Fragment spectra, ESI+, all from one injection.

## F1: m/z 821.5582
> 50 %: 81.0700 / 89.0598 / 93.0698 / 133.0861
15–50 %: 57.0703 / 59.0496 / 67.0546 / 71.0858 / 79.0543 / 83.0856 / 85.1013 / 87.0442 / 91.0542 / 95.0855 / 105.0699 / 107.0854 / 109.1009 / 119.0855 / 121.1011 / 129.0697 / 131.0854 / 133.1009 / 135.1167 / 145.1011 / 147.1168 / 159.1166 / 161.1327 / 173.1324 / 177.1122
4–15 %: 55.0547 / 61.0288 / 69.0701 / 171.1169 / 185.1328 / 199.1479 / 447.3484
Ion C41H82NaO14+, likely [M+Na]+ of C41H82O14; structure open. Another ion of the same compound would help confirm this. Confidence 0.73. Elutes at 8.2 min.
Peaks: 447.3484 C28H47O4+; 199.1479 C15H19+; 185.1328 C14H17+; 177.1122 C8H17O4+; 173.1324 C13H17+; 171.1169 C13H15+; 161.1327 C12H17+; 159.1166 C12H15+; 147.1168 C11H15+; 145.1011 C11H13+; 135.1167 C10H15+; 131.0854 C10H11+; 129.0697 C10H9+; 121.1011 C9H13+; 119.0855 C9H11+; 109.1009 C8H13+; 107.0854 C8H11+; 105.0699 C8H9+; 95.0855 C7H11+; 93.0698 C7H9+; 91.0542 C7H7+; 89.0598 C4H9O2+; 87.0442 C4H7O2+; 85.1013 C6H13+; 83.0856 C6H11+; 81.0700 C6H9+; 79.0543 C6H7+; 71.0858 C5H11+; 69.0701 C5H9+; 67.0546 C5H7+; 61.0288 C2H5O2+; 59.0496 C3H7O+; 57.0703 C4H9+; 55.0547 C4H7+

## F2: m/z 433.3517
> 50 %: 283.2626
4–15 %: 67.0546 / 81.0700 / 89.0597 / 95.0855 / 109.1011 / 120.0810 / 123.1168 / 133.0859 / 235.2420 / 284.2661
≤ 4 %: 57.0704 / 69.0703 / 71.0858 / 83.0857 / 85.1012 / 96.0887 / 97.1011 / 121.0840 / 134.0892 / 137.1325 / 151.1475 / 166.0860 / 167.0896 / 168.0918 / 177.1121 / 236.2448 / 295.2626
Tentatively 2-[2-[2-(2-hydroxyethoxy)ethoxy]ethoxy]ethyl hexadecanoate, CCCCCCCCCCCCCCCC(=O)OCCOCCOCCOCCO or a related isomer (C24H48O6, [M+H]+). Confidence 0.53. Elutes at 8.1 min.
Peaks: 283.2626 C18H35O2+; 235.2420 C17H31+; 123.1168 C9H15+; 109.1011 C8H13+; 95.0855 C7H11+; 81.0700 C6H9+; 67.0546 C5H7+
Structure candidates for C24H48O6 [M+H]+, most likely first: 2-[2-[2-(2-hydroxyethoxy)ethoxy]ethoxy]ethyl hexadecanoate, CCCCCCCCCCCCCCCC(=O)OCCOCCOCCOCCO 0.53; something else 0.47

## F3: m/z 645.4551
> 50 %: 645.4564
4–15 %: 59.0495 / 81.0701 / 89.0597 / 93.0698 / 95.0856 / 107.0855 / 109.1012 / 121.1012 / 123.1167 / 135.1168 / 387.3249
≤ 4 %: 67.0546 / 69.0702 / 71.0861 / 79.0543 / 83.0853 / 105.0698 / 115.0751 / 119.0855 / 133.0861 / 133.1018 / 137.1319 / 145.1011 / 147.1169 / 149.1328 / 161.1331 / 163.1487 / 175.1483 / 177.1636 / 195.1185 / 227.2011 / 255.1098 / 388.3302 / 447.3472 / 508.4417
Best ion formula, uncertain: C33H66NaO10+. Another ion of the same compound would help confirm this. Confidence 0.67. Elutes at 8.2 min.
Peaks: 645.4564 C33H66NaO10+ (precursor); 227.2011 C14H27O2+; 177.1636 C13H21+; 175.1483 C13H19+; 163.1487 C12H19+; 161.1331 C12H17+; 149.1328 C11H17+; 147.1169 C11H15+; 145.1011 C11H13+; 137.1319 C10H17+; 135.1168 C10H15+; 123.1167 C9H15+; 121.1012 C9H13+; 119.0855 C9H11+; 115.0751 C6H11O2+; 109.1012 C8H13+; 107.0855 C8H11+; 105.0698 C8H9+; 95.0856 C7H11+; 93.0698 C7H9+; 89.0597 C4H9O2+; 83.0853 C6H11+; 81.0701 C6H9+; 79.0543 C6H7+; 71.0861 C5H11+; 69.0702 C5H9+; 67.0546 C5H7+; 59.0495 C3H7O+

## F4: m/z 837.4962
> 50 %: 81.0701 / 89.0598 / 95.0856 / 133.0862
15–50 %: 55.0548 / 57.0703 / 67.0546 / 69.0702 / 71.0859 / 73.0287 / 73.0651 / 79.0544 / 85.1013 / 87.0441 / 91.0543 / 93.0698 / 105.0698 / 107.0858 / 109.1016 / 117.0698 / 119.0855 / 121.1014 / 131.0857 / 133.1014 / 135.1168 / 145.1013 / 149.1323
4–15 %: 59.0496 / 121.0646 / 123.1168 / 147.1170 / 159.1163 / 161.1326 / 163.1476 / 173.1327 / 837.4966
By mass alone: 173.1327 C13H17+, 163.1476 C12H19+, 161.1326 C12H17+, 159.1163 C12H15+, 149.1323 C11H17+, 147.1170 C11H15+, 145.1013 C11H13+, 135.1168 C10H15+, 131.0857 C10H11+, 123.1168 C9H15+, 121.1014 C9H13+, 121.0646 C8H9O+, 119.0855 C9H11+, 117.0698 C9H9+, 109.1016 C8H13+, 107.0858 C8H11+, 105.0698 C8H9+, 95.0856 C7H11+, 93.0698 C7H9+, 91.0543 C7H7+, 89.0598 C4H9O2+, 87.0441 C4H7O2+, 85.1013 C6H13+, 81.0701 C6H9+, 79.0544 C6H7+, 73.0651 C4H9O+, 73.0287 C3H5O2+, 71.0859 C5H11+, 69.0702 C5H9+, 67.0546 C5H7+, 59.0496 C3H7O+, 57.0703 C4H9+, 55.0548 C4H7+. No confident formula. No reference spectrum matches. Elutes at 8.1 min.

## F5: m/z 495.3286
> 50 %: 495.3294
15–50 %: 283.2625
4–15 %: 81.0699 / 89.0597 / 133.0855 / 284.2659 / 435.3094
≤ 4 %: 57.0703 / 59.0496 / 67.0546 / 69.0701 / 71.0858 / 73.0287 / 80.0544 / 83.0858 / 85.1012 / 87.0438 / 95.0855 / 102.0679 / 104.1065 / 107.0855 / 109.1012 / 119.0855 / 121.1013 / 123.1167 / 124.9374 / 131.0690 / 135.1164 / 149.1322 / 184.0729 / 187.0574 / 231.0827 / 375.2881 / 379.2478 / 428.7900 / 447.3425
Ion C26H48NaO7+, likely [M+Na]+ of C26H48O7; structure open. Confidence 0.71. Elutes at 8.1 min.
Peaks: 495.3294 C26H48NaO7+ (precursor); 283.2625 C18H35O2+; 187.0574 C6H12NaO5+; 121.1013 C9H13+; 95.0855 C7H11+; 81.0699 C6H9+; 73.0287 C3H5O2+; 71.0858 C5H11+; 67.0546 C5H7+; 57.0703 C4H9+

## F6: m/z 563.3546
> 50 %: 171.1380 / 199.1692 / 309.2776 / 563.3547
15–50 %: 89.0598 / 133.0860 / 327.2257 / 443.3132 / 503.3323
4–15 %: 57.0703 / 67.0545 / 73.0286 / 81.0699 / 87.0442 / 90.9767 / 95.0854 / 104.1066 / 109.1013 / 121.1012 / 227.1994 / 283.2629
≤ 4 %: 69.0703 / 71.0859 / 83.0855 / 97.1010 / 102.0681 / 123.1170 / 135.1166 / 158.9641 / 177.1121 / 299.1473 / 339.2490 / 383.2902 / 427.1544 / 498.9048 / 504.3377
Ion C30H52NaO8+, likely [M+Na]+ of C30H52O8; structure open. Confidence 0.76. Elutes at 8.2 min.
Peaks: 563.3547 C30H52NaO8+ (precursor); 503.3323 C28H48NaO6+ loss of C2H4O2; 443.3132 C26H44NaO4+; 283.2629 C18H35O2+; 199.1692 C12H23O2+; 171.1380 C10H19O2+; 121.1012 C9H13+; 109.1013 C8H13+; 95.0854 C7H11+; 87.0442 C4H7O2+; 81.0699 C6H9+; 73.0286 C3H5O2+; 67.0545 C5H7+; 57.0703 C4H9+

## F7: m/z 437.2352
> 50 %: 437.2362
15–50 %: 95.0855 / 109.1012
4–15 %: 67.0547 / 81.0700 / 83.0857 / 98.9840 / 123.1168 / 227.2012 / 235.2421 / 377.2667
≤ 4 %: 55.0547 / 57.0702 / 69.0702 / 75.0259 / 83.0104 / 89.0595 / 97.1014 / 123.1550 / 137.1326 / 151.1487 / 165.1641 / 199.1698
[M+Na]+ of C18H38O10, probably Nonaethylene glycol, OCCOCCOCCOCCOCCOCCOCCOCCOCCO. Another ion of the same compound would help confirm this. Confidence 0.75. Elutes at 8.1 min.
Peaks: 437.2362 C18H38NaO10+ (precursor); 227.2012 C14H27O2+; 199.1698 C12H23O2+; 123.1168 C9H15+; 109.1012 C8H13+; 97.1014 C7H13+; 95.0855 C7H11+; 83.0857 C6H11+; 83.0104 C2H4NaO2+; 81.0700 C6H9+; 69.0702 C5H9+; 67.0547 C5H7+

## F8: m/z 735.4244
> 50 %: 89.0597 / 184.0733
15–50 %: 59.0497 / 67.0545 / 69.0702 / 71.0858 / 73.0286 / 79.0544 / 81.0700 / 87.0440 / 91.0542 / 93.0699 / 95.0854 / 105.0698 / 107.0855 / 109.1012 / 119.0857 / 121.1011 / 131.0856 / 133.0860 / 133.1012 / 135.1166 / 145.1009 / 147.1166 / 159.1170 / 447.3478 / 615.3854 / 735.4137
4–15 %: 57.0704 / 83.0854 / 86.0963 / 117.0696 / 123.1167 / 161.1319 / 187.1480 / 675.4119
By mass alone: 161.1319 C12H17+, 159.1170 C12H15+, 147.1166 C11H15+, 145.1009 C11H13+, 135.1166 C10H15+, 131.0856 C10H11+, 123.1167 C9H15+, 121.1011 C9H13+, 119.0857 C9H11+, 117.0696 C9H9+, 109.1012 C8H13+, 107.0855 C8H11+, 105.0698 C8H9+, 95.0854 C7H11+, 93.0699 C7H9+, 91.0542 C7H7+, 89.0597 C4H9O2+, 87.0440 C4H7O2+, 86.0963 C5H12N+, 83.0854 C6H11+, 81.0700 C6H9+, 79.0544 C6H7+, 73.0286 C3H5O2+, 71.0858 C5H11+, 69.0702 C5H9+, 67.0545 C5H7+, 59.0497 C3H7O+, 57.0704 C4H9+. No confident formula. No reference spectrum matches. Elutes at 8.1 min.

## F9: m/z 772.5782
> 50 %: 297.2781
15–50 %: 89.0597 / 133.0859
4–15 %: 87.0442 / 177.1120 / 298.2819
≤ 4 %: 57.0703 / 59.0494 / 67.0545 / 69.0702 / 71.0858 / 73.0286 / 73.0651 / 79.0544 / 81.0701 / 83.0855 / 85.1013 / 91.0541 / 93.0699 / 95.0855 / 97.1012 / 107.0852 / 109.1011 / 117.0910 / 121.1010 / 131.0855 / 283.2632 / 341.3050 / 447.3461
Ion C39H82NO13+, likely [M+NH4]+ of C39H78O13; structure open. Confidence 0.83. Elutes at 8.2 min.
Peaks: 297.2781 C19H37O2+; 177.1120 C8H17O4+; 89.0597 C4H9O2+; 87.0442 C4H7O2+
Structure candidates for C39H78O13 [M+NH4]+, most likely first: CCCCCCCCCCCCCCCCC(=O)OCCOCCOCCOCCOCCOCCOCCOCCOCCOCCOCCO (in silico) 0.19; something else 0.81

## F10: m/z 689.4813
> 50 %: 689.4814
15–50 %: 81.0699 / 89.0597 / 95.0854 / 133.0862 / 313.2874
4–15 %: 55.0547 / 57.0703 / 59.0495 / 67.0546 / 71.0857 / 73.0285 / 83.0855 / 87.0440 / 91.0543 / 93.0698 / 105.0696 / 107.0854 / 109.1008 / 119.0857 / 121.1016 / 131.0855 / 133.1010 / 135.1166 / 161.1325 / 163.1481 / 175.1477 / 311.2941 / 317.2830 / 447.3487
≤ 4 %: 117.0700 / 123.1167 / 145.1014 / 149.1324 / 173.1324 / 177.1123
Formula candidates: C37H69O11+ (96% of fragment height). Top candidate: [M+H]+ of C37H68O11. Assuming C37H69O11+: assigned ions: 317.2830 C22H37O+, 313.2874 C23H37+, 311.2941 C20H39O2+, 175.1477 C13H19+, 173.1324 C13H17+, 163.1481 C12H19+, 161.1325 C12H17+, 149.1324 C11H17+, 145.1014 C11H13+, 135.1166 C10H15+, 131.0855 C10H11+, 123.1167 C9H15+, 121.1016 C9H13+, 119.0857 C9H11+, 117.0700 C9H9+, 109.1008 C8H13+, 107.0854 C8H11+, 105.0696 C8H9+, 95.0854 C7H11+, 93.0698 C7H9+, 91.0543 C7H7+, 87.0440 C4H7O2+, 83.0855 C6H11+, 81.0699 C6H9+, 73.0285 C3H5O2+, 71.0857 C5H11+, 67.0546 C5H7+, 59.0495 C3H7O+, 57.0703 C4H9+, 55.0547 C4H7+. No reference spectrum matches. Elutes at 8.1 min.

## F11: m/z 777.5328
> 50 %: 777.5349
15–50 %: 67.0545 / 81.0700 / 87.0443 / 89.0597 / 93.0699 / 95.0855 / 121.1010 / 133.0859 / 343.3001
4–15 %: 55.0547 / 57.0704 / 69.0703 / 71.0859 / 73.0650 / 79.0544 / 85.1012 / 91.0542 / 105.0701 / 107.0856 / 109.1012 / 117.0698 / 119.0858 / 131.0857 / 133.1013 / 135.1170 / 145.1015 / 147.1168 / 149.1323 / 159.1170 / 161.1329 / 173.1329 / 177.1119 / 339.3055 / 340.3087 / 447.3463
Ion C39H78NaO13+, likely [M+Na]+ of C39H78O13; structure open. Another ion of the same compound would help confirm this. Confidence 0.78. Elutes at 8.2 min.
Peaks: 777.5349 C39H78NaO13+ (precursor); 343.3001 C24H39O+; 339.3055 C25H39+; 177.1119 C8H17O4+; 173.1329 C13H17+; 161.1329 C12H17+; 159.1170 C12H15+; 149.1323 C11H17+; 147.1168 C11H15+; 145.1015 C11H13+; 135.1170 C10H15+; 131.0857 C10H11+; 121.1010 C9H13+; 119.0858 C9H11+; 117.0698 C9H9+; 109.1012 C8H13+; 107.0856 C8H11+; 105.0701 C8H9+; 95.0855 C7H11+; 93.0699 C7H9+; 91.0542 C7H7+; 89.0597 C4H9O2+; 87.0443 C4H7O2+; 85.1012 C6H13+; 81.0700 C6H9+; 79.0544 C6H7+; 73.0650 C4H9O+; 71.0859 C5H11+; 69.0703 C5H9+; 67.0545 C5H7+; 57.0704 C4H9+; 55.0547 C4H7+

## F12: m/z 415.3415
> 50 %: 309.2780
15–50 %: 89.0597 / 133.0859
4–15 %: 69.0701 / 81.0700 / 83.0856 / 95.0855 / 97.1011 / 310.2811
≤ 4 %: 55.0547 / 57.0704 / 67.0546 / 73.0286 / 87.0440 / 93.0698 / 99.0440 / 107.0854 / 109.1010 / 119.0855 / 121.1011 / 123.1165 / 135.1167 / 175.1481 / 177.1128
Tentatively 2-[2-(2-hydroxyethoxy)ethoxy]ethyl (Z)-octadec-9-enoate, CCCCCCCCC=CCCCCCCCC(=O)OCCOCCOCCO or a related isomer (C24H46O5, [M+H]+). Likely class: Fatty Acyls. Confidence 0.57. Elutes at 8.2 min.
Peaks: 309.2780 C20H37O2+; 97.1011 C7H13+; 95.0855 C7H11+; 83.0856 C6H11+; 81.0700 C6H9+; 69.0701 C5H9+
Structure candidates for C24H46O5 [M+H]+, most likely first: 2-[2-(2-hydroxyethoxy)ethoxy]ethyl (Z)-octadec-9-enoate, CCCCCCCCC=CCCCCCCCC(=O)OCCOCCOCCO 0.57; something else 0.43

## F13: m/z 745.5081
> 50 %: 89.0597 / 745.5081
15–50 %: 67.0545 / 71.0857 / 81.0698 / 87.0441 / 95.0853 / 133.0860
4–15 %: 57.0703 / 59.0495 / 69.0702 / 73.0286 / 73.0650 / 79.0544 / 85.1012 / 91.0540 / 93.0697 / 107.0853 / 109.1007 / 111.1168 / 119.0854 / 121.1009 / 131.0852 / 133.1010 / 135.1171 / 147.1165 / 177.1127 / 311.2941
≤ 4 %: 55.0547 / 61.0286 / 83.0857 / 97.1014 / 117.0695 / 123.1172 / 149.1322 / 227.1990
Ion C38H74NaO12+, likely [M+Na]+ of C38H74O12; structure open. Another ion of the same compound would help confirm this. Confidence 0.87. Elutes at 8.1 min.
Peaks: 745.5081 C38H74NaO12+ (precursor); 311.2941 C20H39O2+; 177.1127 C8H17O4+; 149.1322 C11H17+; 147.1165 C11H15+; 135.1171 C10H15+; 131.0852 C10H11+; 123.1172 C9H15+; 121.1009 C9H13+; 119.0854 C9H11+; 117.0695 C9H9+; 111.1168 C8H15+; 109.1007 C8H13+; 107.0853 C8H11+; 97.1014 C7H13+; 95.0853 C7H11+; 93.0697 C7H9+; 91.0540 C7H7+; 89.0597 C4H9O2+; 87.0441 C4H7O2+; 85.1012 C6H13+; 83.0857 C6H11+; 81.0698 C6H9+; 79.0544 C6H7+; 73.0650 C4H9O+; 73.0286 C3H5O2+; 71.0857 C5H11+; 69.0702 C5H9+; 67.0545 C5H7+; 61.0286 C2H5O2+; 59.0495 C3H7O+; 57.0703 C4H9+; 55.0547 C4H7+

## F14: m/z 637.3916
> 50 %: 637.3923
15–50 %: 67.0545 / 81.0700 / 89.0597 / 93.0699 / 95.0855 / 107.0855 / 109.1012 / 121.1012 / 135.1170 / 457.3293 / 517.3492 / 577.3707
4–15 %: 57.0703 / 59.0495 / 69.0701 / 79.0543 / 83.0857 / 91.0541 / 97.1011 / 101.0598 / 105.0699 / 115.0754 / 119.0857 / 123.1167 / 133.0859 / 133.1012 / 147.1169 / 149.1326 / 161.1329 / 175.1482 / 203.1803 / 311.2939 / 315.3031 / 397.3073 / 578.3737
Best ion formula, uncertain: C33H58NaO10+. Confidence 0.52. Elutes at 8.2 min.
Peaks: 637.3923 C33H58NaO10+ (precursor); 577.3707 C31H54NaO8+ loss of C2H4O2; 517.3492 C29H50NaO6+; 457.3293 C27H46NaO4+; 397.3073 C25H42NaO2+; 311.2939 C20H39O2+; 203.1803 C15H23+; 175.1482 C13H19+; 161.1329 C12H17+; 149.1326 C11H17+; 147.1169 C11H15+; 135.1170 C10H15+; 123.1167 C9H15+; 121.1012 C9H13+; 119.0857 C9H11+; 115.0754 C6H11O2+; 109.1012 C8H13+; 107.0855 C8H11+; 105.0699 C8H9+; 101.0598 C5H9O2+; 97.1011 C7H13+; 95.0855 C7H11+; 93.0699 C7H9+; 91.0541 C7H7+; 89.0597 C4H9O2+; 83.0857 C6H11+; 81.0700 C6H9+; 79.0543 C6H7+; 69.0701 C5H9+; 67.0545 C5H7+; 59.0495 C3H7O+; 57.0703 C4H9+

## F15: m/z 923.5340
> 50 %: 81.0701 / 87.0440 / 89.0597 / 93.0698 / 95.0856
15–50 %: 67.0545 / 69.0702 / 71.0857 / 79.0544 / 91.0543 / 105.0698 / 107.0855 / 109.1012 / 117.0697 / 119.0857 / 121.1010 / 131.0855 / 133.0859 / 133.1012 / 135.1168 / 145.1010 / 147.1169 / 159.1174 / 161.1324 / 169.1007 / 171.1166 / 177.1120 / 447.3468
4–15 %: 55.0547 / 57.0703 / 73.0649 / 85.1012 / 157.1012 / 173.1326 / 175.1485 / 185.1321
By mass alone: 173.1326 C13H17+, 171.1166 C13H15+, 169.1007 C13H13+, 161.1324 C12H17+, 159.1174 C12H15+, 157.1012 C12H13+, 147.1169 C11H15+, 145.1010 C11H13+, 135.1168 C10H15+, 131.0855 C10H11+, 121.1010 C9H13+, 119.0857 C9H11+, 117.0697 C9H9+, 109.1012 C8H13+, 107.0855 C8H11+, 105.0698 C8H9+, 95.0856 C7H11+, 93.0698 C7H9+, 91.0543 C7H7+, 89.0597 C4H9O2+, 87.0440 C4H7O2+, 85.1012 C6H13+, 81.0701 C6H9+, 79.0544 C6H7+, 73.0649 C4H9O+, 71.0857 C5H11+, 69.0702 C5H9+, 67.0545 C5H7+, 57.0703 C4H9+, 55.0547 C4H7+. No confident formula. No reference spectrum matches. Elutes at 8.1 min.

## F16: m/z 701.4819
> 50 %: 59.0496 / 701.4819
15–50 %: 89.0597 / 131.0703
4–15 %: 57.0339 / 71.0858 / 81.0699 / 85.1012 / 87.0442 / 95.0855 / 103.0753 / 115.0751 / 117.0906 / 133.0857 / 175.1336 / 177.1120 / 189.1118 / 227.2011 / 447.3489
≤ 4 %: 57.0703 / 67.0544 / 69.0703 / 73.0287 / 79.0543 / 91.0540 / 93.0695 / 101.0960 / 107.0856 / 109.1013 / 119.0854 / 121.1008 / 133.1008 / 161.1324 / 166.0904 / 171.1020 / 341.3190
Best ion formula, uncertain: C36H70NaO11+. Another ion of the same compound would help confirm this. Confidence 0.69. Elutes at 8.1 min.
Peaks: 701.4819 C36H70NaO11+ (precursor); 227.2011 C14H27O2+; 189.1118 C9H17O4+; 177.1120 C8H17O4+; 175.1336 C9H19O3+; 131.0703 C6H11O3+; 117.0906 C6H13O2+; 115.0751 C6H11O2+; 103.0753 C5H11O2+; 95.0855 C7H11+; 89.0597 C4H9O2+; 87.0442 C4H7O2+; 85.1012 C6H13+; 81.0699 C6H9+; 71.0858 C5H11+; 59.0496 C3H7O+; 57.0339 C3H5O+

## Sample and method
Source: Homo sapiens
Acquired on: Q Exactive
Study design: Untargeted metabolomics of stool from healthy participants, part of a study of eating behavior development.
Sample: extract: ethanol-water (9:1); method: C18 RP-UHPLC, Q Exactive, positive mode; clinical group: healthy; material: stool
Title: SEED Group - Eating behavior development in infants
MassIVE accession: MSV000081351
